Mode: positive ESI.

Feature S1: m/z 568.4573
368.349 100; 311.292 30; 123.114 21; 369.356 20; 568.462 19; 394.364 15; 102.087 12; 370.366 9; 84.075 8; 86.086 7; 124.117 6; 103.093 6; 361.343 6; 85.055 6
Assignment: Ion formula probably C33H62NO6+. This scan alone may not settle the call. tR 8.5 min.
Peaks:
- 311.292: C20H39O2+
- 361.343: C25H45O+
- 368.349: C23H46NO2+
- 370.366: C23H48NO2+
- 394.364: C25H48NO2+

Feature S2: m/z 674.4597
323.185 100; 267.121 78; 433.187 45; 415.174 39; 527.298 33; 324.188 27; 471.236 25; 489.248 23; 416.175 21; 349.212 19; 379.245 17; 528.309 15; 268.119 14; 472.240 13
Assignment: [M+NH4]+ of C39H60O8, probably CC(C)(C)c1cc(CCC(=O)OCC(CO)(CO)COC(=O)CCc2cc(C(C)(C)C)c(O)c(C(C)(C)C)c2)cc(C(C)(C)C)c1O. tR 8.5 min.
Peaks:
- 267.121: C14H19O5+
- 268.119: C13H18NO5+
- 323.185: C18H27O5+
- 379.245: C22H35O5+
- 433.187: C23H29O8+
- 489.248: C27H37O8+
Chance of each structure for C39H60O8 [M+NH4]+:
- CC(C)(C)c1cc(CCC(=O)OCC(CO)(CO)COC(=O)CCc2cc(C(C)(C)C)c(O)c(C(C)(C)C)c2)cc(C(C)(C)C)c1O 76%
- something else 24%

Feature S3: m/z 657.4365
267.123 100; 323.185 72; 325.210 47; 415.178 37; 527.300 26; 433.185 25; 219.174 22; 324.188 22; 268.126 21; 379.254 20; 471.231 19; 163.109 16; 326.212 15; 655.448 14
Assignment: Tentatively CC(C)(C)c1cc(CCC(=O)OCC(CO)(CO)COC(=O)CCc2cc(C(C)(C)C)c(O)c(C(C)(C)C)c2)cc(C(C)(C)C)c1O (C39H60O8, [M+H]+). Class: Benzene and substituted derivatives. This scan alone may not settle the call. tR 8.5 min.
Peaks:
- 219.174: C15H23O+
- 267.123: C14H19O5+
- 323.185: C18H27O5+
- 433.185: C23H29O8+
- 527.300: C31H43O7+
Chance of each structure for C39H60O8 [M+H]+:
- CC(C)(C)c1cc(CCC(=O)OCC(CO)(CO)COC(=O)CCc2cc(C(C)(C)C)c(O)c(C(C)(C)C)c2)cc(C(C)(C)C)c1O 58%
- CC(C)(C)c1cc(CCC(=O)OCC(C)(COC(=O)CCc2cc(C(C)(C)C)c(O)c(C(C)(C)C)c2)C(O)O)cc(C(C)(C)C)c1O 5%
- something else 37%

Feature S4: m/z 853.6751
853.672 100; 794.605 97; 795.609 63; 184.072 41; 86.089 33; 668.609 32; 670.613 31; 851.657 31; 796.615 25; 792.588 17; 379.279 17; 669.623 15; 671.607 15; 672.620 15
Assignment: Likely the lipid SM 42:1;O3 (C47H95N2O7P, [M+Na]+). tR 8.6 min.
Peaks:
- 794.605: C44H86NNaO7P+ loss of C3H9N
- 796.615: C44H88NNaO7P+ loss of C3H7N
- 853.672: C47H95N2NaO7P+ precursor

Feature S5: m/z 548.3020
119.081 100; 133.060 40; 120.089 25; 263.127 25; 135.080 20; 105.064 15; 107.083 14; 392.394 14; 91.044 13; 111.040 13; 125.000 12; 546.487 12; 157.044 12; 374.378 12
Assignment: Ion formula probably C34H38N5O2+. tR 8.6 min.
Peaks:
- 105.064: C3H9N2O2+
- 119.081: C4H11N2O2+
- 135.080: C9H11O+
- 263.127: C16H15N4+

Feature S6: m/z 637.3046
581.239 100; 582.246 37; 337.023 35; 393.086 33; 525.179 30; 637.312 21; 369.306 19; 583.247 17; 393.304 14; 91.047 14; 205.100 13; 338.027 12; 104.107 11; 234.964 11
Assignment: Neutral losses: C4H8 to 581.239. Low-mass fragments fit 104.107 C5H14NO+. No formula scored well. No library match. tR 8.7 min.

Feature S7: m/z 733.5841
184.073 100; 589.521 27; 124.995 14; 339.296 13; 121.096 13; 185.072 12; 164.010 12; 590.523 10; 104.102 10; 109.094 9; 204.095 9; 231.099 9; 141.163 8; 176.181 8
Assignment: Ion formula probably C40H82N2O7P+. tR 8.8 min.
Peaks:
- 121.096: C4H13N2O2+
- 141.163: C10H21+
- 164.010: C4H7NO4P+

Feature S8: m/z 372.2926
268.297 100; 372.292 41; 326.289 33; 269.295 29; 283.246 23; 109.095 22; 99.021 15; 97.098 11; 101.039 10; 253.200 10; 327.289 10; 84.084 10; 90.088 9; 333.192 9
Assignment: Ion formula probably C24H38NO2+. This scan alone may not settle the call. tR 8.8 min.

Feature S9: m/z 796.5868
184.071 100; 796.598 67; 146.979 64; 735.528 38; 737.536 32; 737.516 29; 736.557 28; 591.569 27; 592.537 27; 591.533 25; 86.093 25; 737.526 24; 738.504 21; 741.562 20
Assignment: C45H83NO8P+; most likely C45H84NO9P as [M+H-H2O]+. No structure assigned. tR 9.0 min.
Peaks:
- 591.533: C38H71O4+
- 591.569: C39H75O3+
- 592.537: C34H75NO4P+
- 735.528: C43H76O7P+ loss of C2H7NO
- 736.557: C43H79NO6P+ loss of C2H4O2
- 738.504: C41H73NO8P+ loss of C4H10

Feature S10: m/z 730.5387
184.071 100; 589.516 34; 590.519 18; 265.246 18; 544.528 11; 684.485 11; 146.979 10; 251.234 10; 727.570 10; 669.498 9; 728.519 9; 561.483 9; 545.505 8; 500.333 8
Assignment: Ion formula probably C40H77NO8P+. Class: Glycerophospholipids. tR 9.2 min.
Peaks:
- 251.234: C17H31O+
- 500.333: C23H51NO8P+
- 544.528: C33H70NO4+
- 545.505: C33H70O3P+
- 561.483: C36H65O4+
- 589.516: C38H69O4+

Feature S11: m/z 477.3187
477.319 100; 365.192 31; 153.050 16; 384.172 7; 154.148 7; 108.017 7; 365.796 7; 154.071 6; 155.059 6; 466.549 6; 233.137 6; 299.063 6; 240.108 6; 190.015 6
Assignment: Ion formula probably C26H46NaO6+. This scan alone may not settle the call. tR 9.6 min.

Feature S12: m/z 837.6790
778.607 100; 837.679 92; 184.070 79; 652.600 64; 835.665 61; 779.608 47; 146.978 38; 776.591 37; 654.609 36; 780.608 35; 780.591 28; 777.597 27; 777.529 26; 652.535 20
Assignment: Tentatively the lipid SM 42:1;O2 (C47H95N2O6P, [M+Na]+). tR 9.7 min.

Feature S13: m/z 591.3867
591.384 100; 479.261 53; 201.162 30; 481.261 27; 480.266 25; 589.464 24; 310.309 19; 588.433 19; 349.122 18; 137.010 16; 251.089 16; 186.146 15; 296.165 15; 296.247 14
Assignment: Ion formula probably C34H55O8+. This scan alone may not settle the call. Much of the strong signal is not assigned to this ion. tR 9.7 min.

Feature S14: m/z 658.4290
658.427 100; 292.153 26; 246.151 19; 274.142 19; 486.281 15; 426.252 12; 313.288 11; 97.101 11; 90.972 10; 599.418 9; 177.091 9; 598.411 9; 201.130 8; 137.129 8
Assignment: Ion formula probably C36H61NNaO8+. Another ion of the same compound would help confirm this. tR 9.8 min.
Peaks:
- 97.101: C7H13+
- 177.091: C11H13O2+
- 486.281: C26H41NNaO6+
- 598.411: C36H56NO6+ loss of H5NaO2
- 658.427: C36H61NNaO8+ precursor

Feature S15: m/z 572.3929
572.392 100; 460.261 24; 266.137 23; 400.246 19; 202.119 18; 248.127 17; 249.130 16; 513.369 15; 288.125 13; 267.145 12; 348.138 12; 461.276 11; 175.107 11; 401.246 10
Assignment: No formula scored well. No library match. tR 9.8 min.

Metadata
Organism listed for the study: Homo sapiens
Instrument: maXis
Preparation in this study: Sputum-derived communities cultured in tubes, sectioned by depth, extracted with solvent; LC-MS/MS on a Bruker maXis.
Treatment: untreated
Material: sputum culture section
Study: 3D WinCF Tubes
MassIVE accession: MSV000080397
